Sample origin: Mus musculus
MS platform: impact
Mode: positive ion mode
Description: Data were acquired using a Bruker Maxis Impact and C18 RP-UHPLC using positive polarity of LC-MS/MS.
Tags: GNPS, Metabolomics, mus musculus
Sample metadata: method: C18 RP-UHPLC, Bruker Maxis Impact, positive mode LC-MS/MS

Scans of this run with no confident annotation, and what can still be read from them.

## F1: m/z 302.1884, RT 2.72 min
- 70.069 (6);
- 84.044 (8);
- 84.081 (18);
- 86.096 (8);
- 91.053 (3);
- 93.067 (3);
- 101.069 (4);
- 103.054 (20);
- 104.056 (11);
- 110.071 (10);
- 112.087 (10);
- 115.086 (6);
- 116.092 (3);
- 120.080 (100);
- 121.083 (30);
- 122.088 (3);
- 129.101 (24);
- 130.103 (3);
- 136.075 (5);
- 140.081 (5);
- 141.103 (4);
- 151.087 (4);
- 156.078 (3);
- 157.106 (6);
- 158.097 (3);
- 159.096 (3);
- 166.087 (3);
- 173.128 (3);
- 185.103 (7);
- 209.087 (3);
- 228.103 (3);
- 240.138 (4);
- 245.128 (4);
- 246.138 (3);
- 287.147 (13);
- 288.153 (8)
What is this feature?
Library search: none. Candidate ion formulas, none certain: C15H29NO3P+, score 0.31. Low-mass fragments fit 115.086 C5H11N2O+, 103.054 C8H7+, 86.096 C5H12N+, 84.081 C5H10N+, 84.044 C4H6NO+. Possible markers: 84.081 (lysine or pipecolate immonium).

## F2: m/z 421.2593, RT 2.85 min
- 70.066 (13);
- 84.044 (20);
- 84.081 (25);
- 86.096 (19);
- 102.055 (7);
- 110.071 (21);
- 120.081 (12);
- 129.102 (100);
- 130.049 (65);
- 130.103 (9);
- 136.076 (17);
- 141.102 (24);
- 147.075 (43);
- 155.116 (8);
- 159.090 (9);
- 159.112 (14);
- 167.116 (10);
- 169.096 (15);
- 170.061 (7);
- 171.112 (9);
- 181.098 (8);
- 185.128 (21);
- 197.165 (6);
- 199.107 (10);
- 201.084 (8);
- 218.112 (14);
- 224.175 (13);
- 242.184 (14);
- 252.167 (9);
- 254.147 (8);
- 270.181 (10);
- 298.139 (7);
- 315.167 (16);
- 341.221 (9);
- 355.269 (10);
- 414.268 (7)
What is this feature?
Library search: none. Formula: undetermined. Low-mass fragments fit 147.075 C5H11N2O3+, 102.055 C4H8NO2+, 86.096 C5H12N+, 84.081 C5H10N+, 84.044 C4H6NO+, 70.066 C4H8N+. Possible markers: 86.096 (leucine or isoleucine immonium), 84.081 (lysine or pipecolate immonium), 84.044 (glutamate or glutamine fragment).

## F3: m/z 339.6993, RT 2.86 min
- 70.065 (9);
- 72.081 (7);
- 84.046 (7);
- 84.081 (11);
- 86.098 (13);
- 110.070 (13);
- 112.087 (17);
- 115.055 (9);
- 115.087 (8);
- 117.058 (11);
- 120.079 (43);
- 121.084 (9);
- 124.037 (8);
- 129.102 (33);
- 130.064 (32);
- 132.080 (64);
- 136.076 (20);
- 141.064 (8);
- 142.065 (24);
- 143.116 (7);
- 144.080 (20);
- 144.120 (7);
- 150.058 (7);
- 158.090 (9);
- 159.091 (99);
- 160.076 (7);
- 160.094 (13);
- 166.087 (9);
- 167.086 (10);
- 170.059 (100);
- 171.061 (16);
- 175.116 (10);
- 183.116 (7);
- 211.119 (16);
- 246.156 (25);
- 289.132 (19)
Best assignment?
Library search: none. Formula: undetermined. Low-mass fragments fit 136.076 C8H10NO+, 132.080 C9H10N+, 130.064 C9H8N+, 115.087 C5H11N2O+, 115.055 C9H7+, 84.081 C5H10N+, 72.081 C4H10N+, 70.065 C4H8N+. Possible markers: 136.076 (tyrosine immonium), 130.064 (indole methylene).

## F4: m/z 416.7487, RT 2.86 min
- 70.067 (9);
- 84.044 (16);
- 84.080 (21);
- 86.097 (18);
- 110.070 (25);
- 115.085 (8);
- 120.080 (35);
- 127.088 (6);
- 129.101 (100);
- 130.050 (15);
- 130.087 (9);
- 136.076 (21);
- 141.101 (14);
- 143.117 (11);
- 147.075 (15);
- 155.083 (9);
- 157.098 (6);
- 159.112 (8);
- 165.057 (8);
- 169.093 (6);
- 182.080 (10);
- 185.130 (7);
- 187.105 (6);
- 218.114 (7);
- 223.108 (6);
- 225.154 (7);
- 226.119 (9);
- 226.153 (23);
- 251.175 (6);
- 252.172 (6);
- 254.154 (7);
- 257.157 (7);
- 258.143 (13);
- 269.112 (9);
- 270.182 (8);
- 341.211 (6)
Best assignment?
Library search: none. Formula: undetermined. Low-mass fragments fit 136.076 C8H10NO+, 130.087 C6H12NO2+, 130.050 C5H8NO3+, 86.097 C5H12N+, 84.080 C5H10N+, 84.044 C4H6NO+. Possible markers: 136.076 (tyrosine immonium), 86.097 (leucine or isoleucine immonium), 84.080 (lysine or pipecolate immonium).

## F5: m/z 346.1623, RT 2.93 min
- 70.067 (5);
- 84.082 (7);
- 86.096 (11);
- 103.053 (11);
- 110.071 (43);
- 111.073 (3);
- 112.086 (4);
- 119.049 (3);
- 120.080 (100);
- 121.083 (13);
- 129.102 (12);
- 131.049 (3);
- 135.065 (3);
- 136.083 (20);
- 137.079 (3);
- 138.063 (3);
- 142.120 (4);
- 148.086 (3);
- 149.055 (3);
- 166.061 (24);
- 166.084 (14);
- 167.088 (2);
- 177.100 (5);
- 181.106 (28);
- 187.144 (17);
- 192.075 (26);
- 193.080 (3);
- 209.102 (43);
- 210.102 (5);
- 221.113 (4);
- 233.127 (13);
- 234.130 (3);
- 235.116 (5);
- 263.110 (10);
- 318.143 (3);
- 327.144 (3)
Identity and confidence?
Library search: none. Formula: undetermined. Low-mass fragments fit 110.071 C5H8N3+, 103.053 C8H7+, 86.096 C5H12N+. Possible markers: 110.071 (histidine immonium).

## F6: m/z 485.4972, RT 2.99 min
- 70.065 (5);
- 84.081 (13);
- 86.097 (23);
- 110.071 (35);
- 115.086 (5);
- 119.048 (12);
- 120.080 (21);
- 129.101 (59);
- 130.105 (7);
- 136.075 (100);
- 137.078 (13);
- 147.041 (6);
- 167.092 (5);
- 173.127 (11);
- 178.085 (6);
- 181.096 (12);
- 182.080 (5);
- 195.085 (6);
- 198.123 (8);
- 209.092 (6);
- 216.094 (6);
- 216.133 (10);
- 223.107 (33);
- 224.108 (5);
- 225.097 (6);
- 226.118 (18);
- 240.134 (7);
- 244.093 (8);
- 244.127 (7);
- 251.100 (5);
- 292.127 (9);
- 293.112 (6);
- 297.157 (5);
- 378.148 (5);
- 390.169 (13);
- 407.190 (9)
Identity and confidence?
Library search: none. Formula: undetermined. Low-mass fragments fit 115.086 C5H11N2O+, 110.071 C5H8N3+, 86.097 C5H12N+, 84.081 C5H10N+, 70.065 C4H8N+. Possible markers: 110.071 (histidine immonium), 86.097 (leucine or isoleucine immonium).

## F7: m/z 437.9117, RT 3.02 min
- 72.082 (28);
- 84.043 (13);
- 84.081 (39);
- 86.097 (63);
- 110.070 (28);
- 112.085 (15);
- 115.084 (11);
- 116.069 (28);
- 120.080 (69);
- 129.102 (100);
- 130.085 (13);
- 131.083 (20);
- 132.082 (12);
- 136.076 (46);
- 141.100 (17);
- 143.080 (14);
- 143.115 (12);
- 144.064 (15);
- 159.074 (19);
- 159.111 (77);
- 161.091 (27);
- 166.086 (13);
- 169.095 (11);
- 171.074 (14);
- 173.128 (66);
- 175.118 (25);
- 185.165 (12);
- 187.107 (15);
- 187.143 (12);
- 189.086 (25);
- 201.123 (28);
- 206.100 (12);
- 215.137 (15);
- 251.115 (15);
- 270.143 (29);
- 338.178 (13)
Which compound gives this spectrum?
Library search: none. Formula: undetermined. Low-mass fragments fit 161.091 C6H13N2O3+, 136.076 C8H10NO+, 86.097 C5H12N+, 84.081 C5H10N+. Possible markers: 136.076 (tyrosine immonium), 86.097 (leucine or isoleucine immonium), 84.081 (lysine or pipecolate immonium).

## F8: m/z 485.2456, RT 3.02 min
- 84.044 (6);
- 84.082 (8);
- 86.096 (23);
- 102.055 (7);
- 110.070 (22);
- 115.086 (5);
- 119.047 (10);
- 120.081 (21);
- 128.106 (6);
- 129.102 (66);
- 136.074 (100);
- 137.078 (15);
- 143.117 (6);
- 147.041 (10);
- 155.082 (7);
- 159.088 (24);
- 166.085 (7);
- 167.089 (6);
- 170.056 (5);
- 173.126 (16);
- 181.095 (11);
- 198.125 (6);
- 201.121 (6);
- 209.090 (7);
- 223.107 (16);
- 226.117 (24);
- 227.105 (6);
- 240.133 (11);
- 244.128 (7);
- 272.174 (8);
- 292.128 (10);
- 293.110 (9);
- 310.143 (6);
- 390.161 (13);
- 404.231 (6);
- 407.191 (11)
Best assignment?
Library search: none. Formula: undetermined. Low-mass fragments fit 115.086 C5H11N2O+, 102.055 C4H8NO2+, 86.096 C5H12N+, 84.082 C5H10N+, 84.044 C4H6NO+. Possible markers: 86.096 (leucine or isoleucine immonium).

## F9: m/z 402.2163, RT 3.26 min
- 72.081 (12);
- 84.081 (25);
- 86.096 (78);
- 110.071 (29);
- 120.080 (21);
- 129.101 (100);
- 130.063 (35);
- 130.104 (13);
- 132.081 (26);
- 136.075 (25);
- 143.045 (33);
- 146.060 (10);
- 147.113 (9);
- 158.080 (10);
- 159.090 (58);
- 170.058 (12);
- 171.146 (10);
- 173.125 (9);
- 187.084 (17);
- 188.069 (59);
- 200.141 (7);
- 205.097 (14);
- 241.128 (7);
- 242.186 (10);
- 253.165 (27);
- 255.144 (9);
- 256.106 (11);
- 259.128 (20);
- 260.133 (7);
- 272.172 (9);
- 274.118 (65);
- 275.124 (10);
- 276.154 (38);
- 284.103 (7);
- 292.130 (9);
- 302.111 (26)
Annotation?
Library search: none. Formula: undetermined. Low-mass fragments fit 132.081 C9H10N+, 110.071 C5H8N3+, 86.096 C5H12N+, 84.081 C5H10N+, 72.081 C4H10N+. Possible markers: 110.071 (histidine immonium), 86.096 (leucine or isoleucine immonium), 84.081 (lysine or pipecolate immonium).

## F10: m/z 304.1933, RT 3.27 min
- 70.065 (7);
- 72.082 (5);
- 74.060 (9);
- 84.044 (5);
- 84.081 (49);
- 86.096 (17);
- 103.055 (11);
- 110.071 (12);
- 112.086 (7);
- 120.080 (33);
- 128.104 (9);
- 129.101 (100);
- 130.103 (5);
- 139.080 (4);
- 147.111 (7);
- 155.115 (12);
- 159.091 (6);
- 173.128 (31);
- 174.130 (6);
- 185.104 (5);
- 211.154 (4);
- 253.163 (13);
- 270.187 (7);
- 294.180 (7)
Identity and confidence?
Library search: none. Formula: undetermined. Low-mass fragments fit 103.055 C8H7+, 86.096 C5H12N+, 84.081 C5H10N+, 84.044 C4H6NO+, 74.060 C3H8NO+, 70.065 C4H8N+. Possible markers: 86.096 (leucine or isoleucine immonium), 84.081 (lysine or pipecolate immonium).

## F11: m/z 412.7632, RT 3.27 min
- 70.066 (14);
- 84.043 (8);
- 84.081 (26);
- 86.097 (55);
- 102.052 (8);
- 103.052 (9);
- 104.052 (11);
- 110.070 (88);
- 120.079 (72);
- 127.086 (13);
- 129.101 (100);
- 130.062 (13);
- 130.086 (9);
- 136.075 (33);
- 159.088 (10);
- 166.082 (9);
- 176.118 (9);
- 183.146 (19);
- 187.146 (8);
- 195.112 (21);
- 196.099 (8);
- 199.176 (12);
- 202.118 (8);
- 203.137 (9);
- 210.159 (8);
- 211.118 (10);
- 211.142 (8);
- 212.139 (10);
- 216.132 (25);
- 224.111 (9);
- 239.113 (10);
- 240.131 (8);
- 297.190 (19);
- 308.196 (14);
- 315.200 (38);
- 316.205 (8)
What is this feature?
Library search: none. Formula: undetermined. Low-mass fragments fit 86.097 C5H12N+, 84.081 C5H10N+. Possible markers: 86.097 (leucine or isoleucine immonium), 84.081 (lysine or pipecolate immonium).

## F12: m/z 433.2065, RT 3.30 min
- 70.065 (12) = C4H8N+;
- 84.080 (11) = C5H10N+;
- 86.096 (42) = C5H12N+;
- 110.070 (36) = C5H8N3+;
- 120.080 (20);
- 129.102 (44);
- 130.063 (14);
- 132.081 (6) = C9H10N+;
- 132.098 (9);
- 136.075 (17) = C8H10NO+;
- 143.115 (8);
- 146.059 (9);
- 147.041 (9);
- 155.083 (6);
- 159.090 (20);
- 171.114 (8) = C8H15N2O2+;
- 173.128 (11) = C8H17N2O2+;
- 183.148 (6) = C10H19N2O+;
- 185.094 (6);
- 185.165 (6) = C10H21N2O+;
- 188.069 (100);
- 189.074 (18);
- 201.122 (27) = C9H17N2O3+;
- 204.098 (6) = C7H14N3O4+;
- 205.097 (23) = C11H13N2O2+;
- 229.115 (6) = C5H17N4O6+;
- 233.152 (6);
- 253.089 (8);
- 274.119 (10);
- 285.087 (7) = C15H13N2O4+;
- 290.159 (7) = C13H24NO6+;
- 302.112 (6) = C15H16N3O4+;
- 319.707 (7);
- 320.120 (19);
- 320.713 (7);
- 423.197 (10)
Which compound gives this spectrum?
Tentatively CCC(C)C(N)C(=O)NC(CC(=O)O)C(=O)NC(Cc1c[nH]c2ccccc12)C(=O)O or a related isomer (C21H28N4O6, [M+H]+).

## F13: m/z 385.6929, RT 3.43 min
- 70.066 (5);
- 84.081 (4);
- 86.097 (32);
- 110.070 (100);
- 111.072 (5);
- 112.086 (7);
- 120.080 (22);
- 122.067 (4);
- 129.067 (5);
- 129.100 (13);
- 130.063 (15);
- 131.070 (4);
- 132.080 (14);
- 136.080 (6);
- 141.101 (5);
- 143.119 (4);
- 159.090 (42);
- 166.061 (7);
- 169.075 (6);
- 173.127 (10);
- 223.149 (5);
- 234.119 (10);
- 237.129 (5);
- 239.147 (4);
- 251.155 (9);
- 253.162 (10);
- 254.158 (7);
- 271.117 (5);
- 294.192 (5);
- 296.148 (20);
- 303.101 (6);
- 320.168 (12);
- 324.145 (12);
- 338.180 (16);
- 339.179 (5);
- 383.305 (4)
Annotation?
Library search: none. Formula: undetermined. Low-mass fragments fit 110.070 C5H8N3+, 86.097 C5H12N+, 70.066 C4H8N+. Possible markers: 110.070 (histidine immonium), 86.097 (leucine or isoleucine immonium).

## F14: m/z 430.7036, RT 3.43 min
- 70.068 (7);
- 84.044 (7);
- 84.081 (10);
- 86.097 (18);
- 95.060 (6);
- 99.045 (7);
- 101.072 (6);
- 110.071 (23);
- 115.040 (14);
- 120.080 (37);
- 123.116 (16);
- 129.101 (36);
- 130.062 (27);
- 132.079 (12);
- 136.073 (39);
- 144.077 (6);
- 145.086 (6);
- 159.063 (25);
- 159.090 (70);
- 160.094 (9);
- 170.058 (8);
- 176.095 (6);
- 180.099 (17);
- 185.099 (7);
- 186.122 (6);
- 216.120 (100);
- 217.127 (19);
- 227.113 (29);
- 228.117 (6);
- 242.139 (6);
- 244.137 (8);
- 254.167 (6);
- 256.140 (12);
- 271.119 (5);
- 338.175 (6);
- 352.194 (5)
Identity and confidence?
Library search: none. Formula: undetermined. Low-mass fragments fit 86.097 C5H12N+, 84.081 C5H10N+, 84.044 C4H6NO+. Possible markers: 86.097 (leucine or isoleucine immonium).

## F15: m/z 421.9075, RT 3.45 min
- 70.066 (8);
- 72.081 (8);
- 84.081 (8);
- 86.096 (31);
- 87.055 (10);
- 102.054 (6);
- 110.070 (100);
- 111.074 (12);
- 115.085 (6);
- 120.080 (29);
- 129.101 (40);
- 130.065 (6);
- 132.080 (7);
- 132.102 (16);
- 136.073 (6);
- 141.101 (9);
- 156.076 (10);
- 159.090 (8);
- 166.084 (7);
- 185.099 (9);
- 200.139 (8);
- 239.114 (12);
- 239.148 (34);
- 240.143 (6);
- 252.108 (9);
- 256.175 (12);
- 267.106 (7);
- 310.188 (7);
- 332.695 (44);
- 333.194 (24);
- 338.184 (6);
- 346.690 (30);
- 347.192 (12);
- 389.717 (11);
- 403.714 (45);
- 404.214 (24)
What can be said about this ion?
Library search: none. Formula: undetermined. Low-mass fragments fit 156.076 C6H10N3O2+, 130.065 C9H8N+, 102.054 C4H8NO2+, 87.055 C3H7N2O+, 86.096 C5H12N+, 84.081 C5H10N+, 72.081 C4H10N+, 70.066 C4H8N+. Possible markers: 86.096 (leucine or isoleucine immonium).

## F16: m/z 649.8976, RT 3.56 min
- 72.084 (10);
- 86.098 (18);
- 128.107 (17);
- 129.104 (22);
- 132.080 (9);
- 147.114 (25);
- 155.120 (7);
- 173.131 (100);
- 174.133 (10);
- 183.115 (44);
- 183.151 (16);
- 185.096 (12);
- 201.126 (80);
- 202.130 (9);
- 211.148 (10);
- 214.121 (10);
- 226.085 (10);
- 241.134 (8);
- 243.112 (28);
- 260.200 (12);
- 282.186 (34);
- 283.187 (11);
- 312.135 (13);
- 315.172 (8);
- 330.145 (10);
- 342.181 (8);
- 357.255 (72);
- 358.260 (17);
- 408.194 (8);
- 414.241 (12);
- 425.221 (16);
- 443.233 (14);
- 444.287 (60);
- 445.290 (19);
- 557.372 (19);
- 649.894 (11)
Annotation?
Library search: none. Formula: undetermined. Low-mass fragments fit 132.080 C9H10N+, 128.107 C7H14NO+.
